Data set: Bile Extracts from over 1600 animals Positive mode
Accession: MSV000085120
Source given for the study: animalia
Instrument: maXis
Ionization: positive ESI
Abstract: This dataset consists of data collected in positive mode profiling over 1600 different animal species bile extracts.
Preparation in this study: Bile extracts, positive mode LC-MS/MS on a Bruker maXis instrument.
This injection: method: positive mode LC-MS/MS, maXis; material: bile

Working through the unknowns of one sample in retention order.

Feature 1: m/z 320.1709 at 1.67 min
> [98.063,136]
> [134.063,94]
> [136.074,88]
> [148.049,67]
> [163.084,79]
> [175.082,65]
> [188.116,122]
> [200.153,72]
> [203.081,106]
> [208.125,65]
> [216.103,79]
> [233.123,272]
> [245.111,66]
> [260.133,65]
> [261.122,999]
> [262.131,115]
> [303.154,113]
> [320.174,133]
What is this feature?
Best ion formula, uncertain: C15H22N5O3+.
Assigned peaks: m/z 320.174 C15H22N5O3+ (precursor); m/z 262.131 C12H16N5O2+ (C3H6O lost); m/z 261.122 C14H17N2O3+ (CH5N3 lost); m/z 216.103 C13H14NO2+; m/z 203.081 C11H11N2O2+; m/z 188.116 C11H14N3+; m/z 175.082 C5H11N4O3+; m/z 163.084 C4H11N4O3+; m/z 148.049 C7H6N3O+
Chance of each structure for C15H21N5O3 [M+H]+: N=C(N)NCCCC1NC(=O)C(Cc2ccc(O)cc2)NC1=O, p=40%; not listed, p=60%

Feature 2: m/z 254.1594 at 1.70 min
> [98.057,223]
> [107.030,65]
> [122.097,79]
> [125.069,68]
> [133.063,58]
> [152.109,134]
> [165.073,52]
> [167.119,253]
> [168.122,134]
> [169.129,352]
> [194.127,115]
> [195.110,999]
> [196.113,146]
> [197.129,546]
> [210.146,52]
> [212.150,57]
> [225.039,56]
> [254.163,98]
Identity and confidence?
[M+H]+ of C11H19N5O2; a weak lead is Verpacamide A, NC(N)=NCCCC1NC(=O)C2CCCN2C1=O or something close to it.
Assigned peaks: m/z 254.163 C11H20N5O2+ (precursor); m/z 212.150 C9H18N5O+ (C2H2O lost); m/z 197.129 C10H17N2O2+ (CH3N3 lost); m/z 194.127 C10H16N3O+ (CH4N2O lost); m/z 168.122 C7H14N5+ (C4H6O2 lost); m/z 167.119 C9H15N2O+ (C2H5N3O lost); m/z 122.097 C8H12N+
Chance of each structure for C11H19N5O2 [M+H]+: Verpacamide A, NC(N)=NCCCC1NC(=O)C2CCCN2C1=O, p=37%; not listed, p=63%

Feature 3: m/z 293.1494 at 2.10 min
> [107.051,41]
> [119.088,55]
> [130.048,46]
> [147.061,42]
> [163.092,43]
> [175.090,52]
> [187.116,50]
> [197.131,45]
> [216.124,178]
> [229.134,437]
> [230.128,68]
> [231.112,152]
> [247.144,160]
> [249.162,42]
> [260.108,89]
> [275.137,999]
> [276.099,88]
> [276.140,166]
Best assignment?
Likely formula C15H20N2O4 ([M+H]+, ion C15H21N2O4+).
Assigned peaks: m/z 275.137 C15H19N2O3+ (H2O lost); m/z 247.144 C14H19N2O2+ (CH2O2 lost); m/z 231.112 C13H15N2O2+ (C2H6O2 lost); m/z 229.134 C14H17N2O+ (CH2O2 + H2O lost)

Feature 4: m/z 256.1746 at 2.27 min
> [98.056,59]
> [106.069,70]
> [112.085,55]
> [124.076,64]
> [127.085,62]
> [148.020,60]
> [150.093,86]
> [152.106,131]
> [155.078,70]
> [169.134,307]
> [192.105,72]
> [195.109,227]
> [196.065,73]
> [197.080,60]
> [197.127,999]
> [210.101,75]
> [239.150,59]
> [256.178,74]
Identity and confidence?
Unassigned.

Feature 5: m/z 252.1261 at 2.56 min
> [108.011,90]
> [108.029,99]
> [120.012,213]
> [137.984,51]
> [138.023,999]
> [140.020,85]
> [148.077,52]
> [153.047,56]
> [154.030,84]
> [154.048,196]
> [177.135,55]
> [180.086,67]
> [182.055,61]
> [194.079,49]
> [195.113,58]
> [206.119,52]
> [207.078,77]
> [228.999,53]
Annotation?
Ranked ion formulas (unconfirmed): C10H22NO4S+, score 0.11.

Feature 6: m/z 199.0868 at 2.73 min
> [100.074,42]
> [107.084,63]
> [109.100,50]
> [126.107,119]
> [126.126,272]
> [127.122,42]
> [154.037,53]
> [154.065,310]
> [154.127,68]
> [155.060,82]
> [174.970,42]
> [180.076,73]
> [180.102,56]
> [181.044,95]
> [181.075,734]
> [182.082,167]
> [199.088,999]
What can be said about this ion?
Likely formula C12H10N2O ([M+H]+, ion C12H11N2O+).
Assigned peaks: m/z 199.088 C12H11N2O+ (precursor); m/z 181.075 C12H9N2+ (H2O lost); m/z 155.060 C10H7N2+ (C2H4O lost); m/z 154.065 C11H8N+ (CH3NO lost)
Chance of each structure for C12H10N2O [M+H]+: 4-Nitrosodiphenylamine, O=Nc1ccc(Nc2ccccc2)cc1, p=34%; 2-hydroxy-1-methylpyrido[3,4-b]indole, Cc1c2nc3ccccc3c-2ccn1O, p=4%; not listed, p=62%

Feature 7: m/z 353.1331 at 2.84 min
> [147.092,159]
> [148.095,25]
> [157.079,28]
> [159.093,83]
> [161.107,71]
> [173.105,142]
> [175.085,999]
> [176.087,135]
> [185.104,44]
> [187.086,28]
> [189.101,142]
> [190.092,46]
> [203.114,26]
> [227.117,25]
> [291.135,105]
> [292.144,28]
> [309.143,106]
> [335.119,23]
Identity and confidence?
Likely formula C16H20N2O7 ([M+H]+, ion C16H21N2O7+).
Assigned peaks: m/z 309.143 C15H21N2O5+ (CO2 lost); m/z 291.135 C15H19N2O4+ (CH2O3 lost); m/z 189.101 C11H13N2O+; m/z 175.085 C10H11N2O+; m/z 161.107 C10H13N2+; m/z 147.092 C9H11N2+
Chance of each structure for C16H20N2O7 [M+H]+: Cc1cc2nc(C(=O)O)c(=O)n(CC(O)C(O)C(O)CO)c2cc1C, p=46%; not listed, p=54%

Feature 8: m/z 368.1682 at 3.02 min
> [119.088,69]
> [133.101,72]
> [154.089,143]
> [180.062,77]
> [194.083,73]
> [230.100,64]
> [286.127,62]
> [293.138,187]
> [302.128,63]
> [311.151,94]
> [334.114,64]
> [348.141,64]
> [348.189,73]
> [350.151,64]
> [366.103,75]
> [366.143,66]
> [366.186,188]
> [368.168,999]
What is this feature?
Losses from the precursor: C2H5NO2 to 293.138. Fragments with one fitting formula: 133.101 C10H13+.
